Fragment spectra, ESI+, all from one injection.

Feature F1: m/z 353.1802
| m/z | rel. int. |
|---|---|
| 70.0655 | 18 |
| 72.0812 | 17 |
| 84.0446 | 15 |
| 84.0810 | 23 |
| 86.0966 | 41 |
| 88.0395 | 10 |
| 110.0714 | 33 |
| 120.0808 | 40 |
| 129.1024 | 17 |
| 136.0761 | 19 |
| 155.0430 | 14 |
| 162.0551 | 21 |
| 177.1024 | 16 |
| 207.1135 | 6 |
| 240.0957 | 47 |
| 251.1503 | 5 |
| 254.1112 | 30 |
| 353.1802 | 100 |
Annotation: Low-mass fragments fit 136.0761 C8H10NO+, 129.1024 C6H13N2O+, 120.0808 C8H10N+, 110.0714 C5H8N3+, 88.0395 C3H6NO2+, 86.0966 C5H12N+, 84.0810 C5H10N+, 84.0446 C4H6NO+, 72.0812 C4H10N+, 70.0655 C4H8N+. Observed at 39 s.

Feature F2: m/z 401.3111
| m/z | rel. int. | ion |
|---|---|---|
| 70.0655 | 44 | C4H8N+ |
| 72.0811 | 22 | C4H10N+ |
| 84.0447 | 7 | C4H6NO+ |
| 84.0810 | 100 | C5H10N+ |
| 86.0966 | 31 | C5H12N+ |
| 102.0551 | 8 | C4H8NO2+ |
| 110.0714 | 9 | C5H8N3+ |
| 116.0707 | 7 | C5H10NO2+ |
| 155.0104 | 7 |  |
| 157.1337 | 8 | C8H17N2O+ |
| 175.1196 | 12 | C6H15N4O2+ |
| 183.1490 | 21 | C10H19N2O+ |
| 187.1447 | 7 | C9H19N2O2+ |
| 211.1444 | 13 | C11H19N2O2+ |
| 213.0867 | 7 | C9H13N2O4+ |
| 215.1397 | 9 | C10H19N2O3+ |
| 342.2398 | 9 | C17H32N3O4+ |
| 401.3149 | 29 | precursor |
Annotation: Tentative composition C20H41N4O4+. Confidence 0.74. Observed at 39 s.

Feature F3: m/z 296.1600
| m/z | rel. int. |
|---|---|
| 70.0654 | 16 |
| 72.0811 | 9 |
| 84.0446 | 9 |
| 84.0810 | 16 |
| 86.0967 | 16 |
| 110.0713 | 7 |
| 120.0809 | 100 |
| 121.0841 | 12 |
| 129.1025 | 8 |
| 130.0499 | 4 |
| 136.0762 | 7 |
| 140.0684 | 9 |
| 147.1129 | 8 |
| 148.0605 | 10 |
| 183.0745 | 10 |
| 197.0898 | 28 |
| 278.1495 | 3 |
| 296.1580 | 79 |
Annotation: Tentative formulas, best first: C14H22N3O4+ 0.83. If right, neutral C14H21N3O4, [M+H]+. Under C14H22N3O4+: peaks explained: 148.0605 C5H10NO4+, 147.1129 C6H15N2O2+, 136.0762 C8H10NO+, 129.1025 C6H13N2O+, 120.0809 C8H10N+, 110.0713 C5H8N3+, 86.0967 C5H12N+, 84.0810 C5H10N+, 84.0446 C4H6NO+, 72.0811 C4H10N+, 70.0654 C4H8N+. Observed at 41 s.

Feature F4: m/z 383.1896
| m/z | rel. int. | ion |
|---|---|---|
| 70.0654 | 33 | C4H8N+ |
| 72.0811 | 8 | C4H10N+ |
| 84.0445 | 14 | C4H6NO+ |
| 84.0813 | 12 | C5H10N+ |
| 86.0965 | 35 | C5H12N+ |
| 110.0714 | 33 | C5H8N3+ |
| 116.0711 | 6 | C5H10NO2+ |
| 120.0808 | 43 | C8H10N+ |
| 121.0844 | 6 |  |
| 123.0531 | 6 | C4H8N2NaO+ |
| 136.0758 | 36 | C8H10NO+ |
| 156.0767 | 26 | C6H10N3O2+ |
| 207.1132 | 20 | C11H15N2O2+ |
| 226.0809 | 14 | C7H13N3NaO4+ |
| 252.0732 | 96 |  |
| 252.0975 | 8 |  |
| 270.1059 | 77 | C9H17N3NaO5+ |
| 383.1916 | 100 | precursor |
Annotation: Tentative composition C15H28N4NaO6+. Confidence 0.69. Observed at 41 s.

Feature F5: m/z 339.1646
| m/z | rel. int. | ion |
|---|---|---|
| 70.0656 | 28 | C4H8N+ |
| 72.0811 | 13 | C4H10N+ |
| 74.0603 | 18 | C3H8NO+ |
| 83.0606 | 5 | C4H7N2+ |
| 84.0445 | 18 | C4H6NO+ |
| 84.0809 | 19 | C5H10N+ |
| 86.0965 | 29 | C5H12N+ |
| 110.0714 | 22 | C5H8N3+ |
| 116.0707 | 5 | C5H10NO2+ |
| 120.0807 | 16 | C8H10N+ |
| 129.1026 | 24 | C6H13N2O+ |
| 136.0759 | 5 | C8H10NO+ |
| 150.0771 | 11 | C5H12NO4+ |
| 177.1021 | 5 | C10H13N2O+ |
| 180.1132 | 5 | C9H14N3O+ |
| 226.0801 | 99 | C7H13N3NaO4+ |
| 227.0642 | 7 | C7H12N2NaO5+ |
| 339.1647 | 100 | precursor |
Annotation: Tentative composition C13H24N4NaO5+. Confidence 0.53. Observed at 42 s.

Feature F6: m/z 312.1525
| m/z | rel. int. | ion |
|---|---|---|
| 70.0655 | 85 | C4H8N+ |
| 72.0811 | 15 | C4H10N+ |
| 84.0446 | 6 | C4H6NO+ |
| 84.0809 | 14 | C5H10N+ |
| 86.0965 | 19 | C5H12N+ |
| 104.0526 | 10 |  |
| 110.0714 | 14 | C5H8N3+ |
| 116.0707 | 24 | C5H10NO2+ |
| 136.0758 | 44 |  |
| 155.0428 | 14 |  |
| 165.0547 | 5 |  |
| 169.1334 | 39 |  |
| 180.0883 | 16 | C7H10N5O+ |
| 197.1284 | 33 |  |
| 199.0690 | 61 |  |
| 213.1236 | 46 |  |
| 268.1264 | 11 |  |
| 312.1531 | 100 | precursor |
Annotation: Tentative composition C9H22N5O7+. May be an in-source fragment. Confidence 0.86. Observed at 43 s.

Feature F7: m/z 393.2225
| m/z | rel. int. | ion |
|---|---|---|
| 70.0655 | 28 | C4H8N+ |
| 72.0811 | 37 | C4H10N+ |
| 84.0811 | 11 | C5H10N+ |
| 86.0965 | 33 | C5H12N+ |
| 110.0714 | 19 |  |
| 120.0811 | 30 | C8H10N+ |
| 127.0504 | 14 | C5H7N2O2+ |
| 129.1023 | 13 | C6H13N2O+ |
| 130.0497 | 14 | C5H8NO3+ |
| 136.0759 | 14 | C8H10NO+ |
| 150.0914 | 7 | C9H12NO+ |
| 164.1074 | 22 | C10H14NO+ |
| 230.1391 | 17 | C11H20NO4+ |
| 231.1709 | 12 | C11H23N2O3+ |
| 263.1750 | 13 | C15H23N2O2+ |
| 309.1806 | 100 | C16H25N2O4+ |
| 357.2025 | 30 | C17H29N2O6+ |
| 375.2115 | 7 | C17H31N2O7+ |
Annotation: Tentative composition C17H33N2O8+. This scan alone may not settle the call. Confidence 0.72. Observed at 43 s.

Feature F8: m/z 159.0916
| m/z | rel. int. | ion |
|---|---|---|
| 55.9349 | 8 |  |
| 74.0604 | 2 |  |
| 90.9476 | 2 |  |
| 113.9640 | 2 |  |
| 115.0543 | 2 |  |
| 117.0575 | 3 |  |
| 118.0652 | 2 |  |
| 128.9508 | 7 |  |
| 130.0653 | 13 | C9H8N+ |
| 131.9745 | 2 |  |
| 132.0809 | 64 | C9H10N+ |
| 133.0843 | 3 |  |
| 135.9454 | 3 |  |
| 142.0654 | 9 | C10H8N+ |
| 146.9615 | 6 |  |
| 153.9562 | 3 |  |
| 159.0919 | 100 | precursor |
Annotation: The ion is C10H11N2+. This scan alone may not settle the call. Confidence 0.97. Observed at 44 s.

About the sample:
Species: Mus musculus
Acquired on: Q Exactive
Material: caecum
Method: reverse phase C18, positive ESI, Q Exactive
Extract: methanol-water (1:1)
Data set: ABX 3D Mouse Plates 1-16
Tags: 3DMouse
